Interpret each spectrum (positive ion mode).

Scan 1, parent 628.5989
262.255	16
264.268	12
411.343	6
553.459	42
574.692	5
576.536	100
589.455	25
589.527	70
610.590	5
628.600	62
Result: Ion formula probably C42H78NO2+. Another ion of the same compound would help confirm this. Much of the strong signal is not assigned to this ion. Retention 8.2 min.

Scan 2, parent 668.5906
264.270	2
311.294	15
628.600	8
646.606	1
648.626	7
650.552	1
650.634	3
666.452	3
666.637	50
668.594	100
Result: Ion formula probably C42H79NNaO3+. A better scan would help confirm this. Retention 8.2 min.

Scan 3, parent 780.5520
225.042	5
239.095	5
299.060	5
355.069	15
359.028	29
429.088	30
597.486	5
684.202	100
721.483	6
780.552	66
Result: Likely siloxane background ion. Retention 8.1 min.

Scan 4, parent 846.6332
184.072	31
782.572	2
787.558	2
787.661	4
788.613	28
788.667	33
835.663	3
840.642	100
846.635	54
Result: Ion formula probably C48H90NNaO7P+. A better scan would help confirm this. Much of the strong signal is not assigned to this ion. Retention 7.8 min.

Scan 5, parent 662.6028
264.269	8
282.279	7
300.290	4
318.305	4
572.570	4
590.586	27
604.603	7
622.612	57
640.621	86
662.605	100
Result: Likely inorganic or metal-containing ion. Retention 8.3 min.

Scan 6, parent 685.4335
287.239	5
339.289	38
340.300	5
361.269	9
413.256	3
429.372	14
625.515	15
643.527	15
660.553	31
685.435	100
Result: Ion formula probably C42H63NaO4P+. Another ion of the same compound would help confirm this. Retention 7.7 min.

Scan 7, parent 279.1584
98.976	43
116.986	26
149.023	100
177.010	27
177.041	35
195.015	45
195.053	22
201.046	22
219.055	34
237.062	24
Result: Ion C16H23O4+, likely [M+H]+ of C16H22O4; structure open. Much of the strong signal is not assigned to this ion. Retention 8.1 min.

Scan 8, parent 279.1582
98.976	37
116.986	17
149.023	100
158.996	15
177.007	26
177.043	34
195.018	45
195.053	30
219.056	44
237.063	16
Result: Ion C16H23O4+, likely [M+H]+ of C16H22O4; structure open. Much of the strong signal is not assigned to this ion. Retention 8.4 min.

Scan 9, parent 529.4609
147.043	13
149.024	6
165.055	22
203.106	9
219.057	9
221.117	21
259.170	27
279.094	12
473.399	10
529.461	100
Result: Tentatively CCCCCCCCCCCCCCCCCCOC(=O)C=Cc1cc(C(C)(C)C)c(O)c(C(C)(C)C)c1 or a related isomer (C35H60O3, [M+H]+). Retention 8.5 min.
Fragment ions: 529.461 precursor; 473.399 C31H53O3+ loss of C4H8; 259.170 C17H23O2+; 221.117 C13H17O3+; 203.106 C13H15O2+; 165.055 C9H9O3+; 149.024 C8H5O3+; 147.043 C9H7O2+
Possible structures for C35H60O3 [M+H]+ (probability): CCCCCCCCCCCCCCCCCCOC(=O)C=Cc1cc(C(C)(C)C)c(O)c(C(C)(C)C)c1 (63%); not listed (37%)

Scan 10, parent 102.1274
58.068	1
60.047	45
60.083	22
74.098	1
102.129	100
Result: Ion formula probably C6H16N+. Retention 8.4 min.

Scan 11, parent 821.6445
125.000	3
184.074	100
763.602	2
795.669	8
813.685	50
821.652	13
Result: Ion formula probably C46H91N2NaO6P+. Class: Sphingolipids. Retention 7.7 min.

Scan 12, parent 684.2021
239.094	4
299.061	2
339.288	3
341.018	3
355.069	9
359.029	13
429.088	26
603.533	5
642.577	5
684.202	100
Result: Likely siloxane background ion. Retention 8.1 min.

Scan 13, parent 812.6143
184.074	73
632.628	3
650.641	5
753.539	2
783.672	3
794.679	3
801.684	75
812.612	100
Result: The ion is C46H87NO8P+. Retention 8.1 min.

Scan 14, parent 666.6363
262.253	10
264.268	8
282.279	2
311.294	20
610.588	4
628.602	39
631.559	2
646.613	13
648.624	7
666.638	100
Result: Ion formula probably C42H84NO4+. A better scan would help confirm this. Retention 8.2 min.

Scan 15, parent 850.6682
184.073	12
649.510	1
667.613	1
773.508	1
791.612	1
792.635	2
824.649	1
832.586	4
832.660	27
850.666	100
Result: Ion C50H93NO7P+, likely [M+H]+ of C50H92NO7P; structure open. Retention 8.0 min.
Fragment ions: 850.666 precursor; 832.660 C50H91NO6P+ loss of H2O; 184.073 C5H15NO4P+

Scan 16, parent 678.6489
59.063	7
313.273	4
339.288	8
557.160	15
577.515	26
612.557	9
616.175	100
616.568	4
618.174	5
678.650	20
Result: Likely inorganic or metal-containing ion. A better scan would help confirm this. Retention 8.1 min.

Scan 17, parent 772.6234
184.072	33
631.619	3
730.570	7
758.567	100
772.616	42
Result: Ion formula probably C44H87NO7P+. Much of the strong signal is not assigned to this ion. Retention 7.8 min.

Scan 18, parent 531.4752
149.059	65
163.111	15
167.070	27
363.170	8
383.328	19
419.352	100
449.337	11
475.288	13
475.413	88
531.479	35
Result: [M+H]+ of C35H62O3; probably Irganox 1076, CCCCCCCCCCCCCCCCCCOC(=O)CCc1cc(C(C)(C)C)c(O)c(C(C)(C)C)c1 or a near isomer. Class: Fatty Acyls. Retention 8.2 min.
Fragment ions: 531.479 precursor; 475.413 C31H55O3+ loss of C4H8; 419.352 C27H47O3+; 167.070 C9H11O3+; 163.111 C11H15O+; 149.059 C9H9O2+
Possible structures for C35H62O3 [M+H]+ (probability): Irganox 1076, CCCCCCCCCCCCCCCCCCOC(=O)CCc1cc(C(C)(C)C)c(O)c(C(C)(C)C)c1 (75%); not listed (25%)

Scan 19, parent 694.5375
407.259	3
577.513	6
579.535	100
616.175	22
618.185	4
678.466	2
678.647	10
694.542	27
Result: The ion is C37H77NO8P+. Retention 8.1 min.

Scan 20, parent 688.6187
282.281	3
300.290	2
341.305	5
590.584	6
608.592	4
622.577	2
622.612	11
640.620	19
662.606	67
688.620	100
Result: Likely inorganic or metal-containing ion. Retention 8.3 min.

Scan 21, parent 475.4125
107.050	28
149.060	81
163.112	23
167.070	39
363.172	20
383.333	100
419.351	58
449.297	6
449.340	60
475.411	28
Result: The ion is C31H55O3+. Class: Fatty Acyls. A better scan would help confirm this. Retention 8.2 min.
Fragment ions: 475.411 precursor; 419.351 C27H47O3+ loss of C4H8; 167.070 C9H11O3+; 163.112 C11H15O+; 149.060 C9H9O2+; 107.050 C7H7O+

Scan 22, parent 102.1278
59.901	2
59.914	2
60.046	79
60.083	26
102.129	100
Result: Ion formula probably C6H16N+. Retention 7.7 min.

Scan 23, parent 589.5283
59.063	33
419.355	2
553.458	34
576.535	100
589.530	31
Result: The ion is C37H69N2O3+. Another ion of the same compound would help confirm this. Much of the strong signal is not assigned to this ion. Retention 8.2 min.

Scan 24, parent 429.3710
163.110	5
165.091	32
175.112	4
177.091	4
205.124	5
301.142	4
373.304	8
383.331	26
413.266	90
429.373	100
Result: The ion is C29H49O2+. A better scan would help confirm this. Retention 7.7 min.

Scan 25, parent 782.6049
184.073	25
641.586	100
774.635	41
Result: Ion formula probably C45H85NO7P+. Retention 7.8 min.
Fragment ions: 641.586 C43H77O3+; 184.073 C5H15NO4P+

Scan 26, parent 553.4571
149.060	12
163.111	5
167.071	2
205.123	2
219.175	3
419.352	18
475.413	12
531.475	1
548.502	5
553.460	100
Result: [M+Na]+ of C35H62O3; probably Irganox 1076, CCCCCCCCCCCCCCCCCCOC(=O)CCc1cc(C(C)(C)C)c(O)c(C(C)(C)C)c1 or a near isomer. Class: Fatty Acyls. Another ion of the same compound would help confirm this. Retention 8.2 min.
Fragment ions: 553.460 precursor; 475.413 C29H56NaO3+ loss of C6H6; 219.175 C15H23O+; 205.123 C13H17O2+; 167.071 C9H11O3+; 163.111 C11H15O+; 149.060 C9H9O2+

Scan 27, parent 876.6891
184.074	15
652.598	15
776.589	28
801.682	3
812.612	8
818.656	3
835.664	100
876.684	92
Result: Ion formula probably C52H95NO7P+. Retention 8.1 min.
Fragment ions: 876.684 precursor; 835.664 C50H92O7P+ loss of C2H3N; 776.589 C50H81O4P+•; 184.074 C5H15NO4P+

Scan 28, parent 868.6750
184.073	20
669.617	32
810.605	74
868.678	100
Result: Tentatively the lipid PC 42:3 (C50H94NO8P, [M+H]+). Retention 8.3 min.
Fragment ions: 868.678 precursor; 810.605 C46H85NO8P+ loss of C4H10; 669.617 C45H81O3+; 184.073 C5H15NO4P+

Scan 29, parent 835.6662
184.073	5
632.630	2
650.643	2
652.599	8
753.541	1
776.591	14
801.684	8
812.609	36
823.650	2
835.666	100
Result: The ion is C47H93N2NaO6P+. Retention 8.1 min.

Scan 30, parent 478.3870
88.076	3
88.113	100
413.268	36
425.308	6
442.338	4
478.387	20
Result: Ion formula probably C29H52NO4+. A better scan would help confirm this. Retention 8.3 min.
Fragment ions: 478.387 precursor; 88.113 C5H14N+

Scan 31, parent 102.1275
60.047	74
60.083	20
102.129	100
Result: Ion formula probably C6H16N+. Retention 8.1 min.

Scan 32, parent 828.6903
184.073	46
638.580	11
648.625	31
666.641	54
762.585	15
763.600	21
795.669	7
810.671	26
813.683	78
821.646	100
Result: Mass differences fit C6H10O5 to 666.641, C6H12O6 to 648.625. No confident formula. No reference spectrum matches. Retention 7.8 min.

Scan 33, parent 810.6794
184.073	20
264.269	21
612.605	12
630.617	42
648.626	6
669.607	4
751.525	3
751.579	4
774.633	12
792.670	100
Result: Tentatively the lipid HexCer 42:2;O2 (C48H91NO8, [M+H]+). Retention 8.0 min.
Fragment ions: 792.670 C48H90NO7+ loss of H2O; 774.633 C48H86O7+•; 648.626 C42H82NO3+; 630.617 C42H80NO2+; 264.269 C18H34N+; 184.073 C9H12O4+•

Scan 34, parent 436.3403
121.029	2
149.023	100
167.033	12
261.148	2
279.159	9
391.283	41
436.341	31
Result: Ion C26H46NO4+, likely [M+NH4]+ of C26H42O4; structure open. A better scan would help confirm this. Retention 8.2 min.
Fragment ions: 436.341 precursor; 391.283 C24H39O4+ loss of C2H7N; 279.159 C16H23O4+; 167.033 C8H7O4+; 149.023 C8H5O3+

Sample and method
Species: Mus musculus
Sample: time: 10 months; treatment: maternal Mediterranean diet plus BPA; material: plasma
Data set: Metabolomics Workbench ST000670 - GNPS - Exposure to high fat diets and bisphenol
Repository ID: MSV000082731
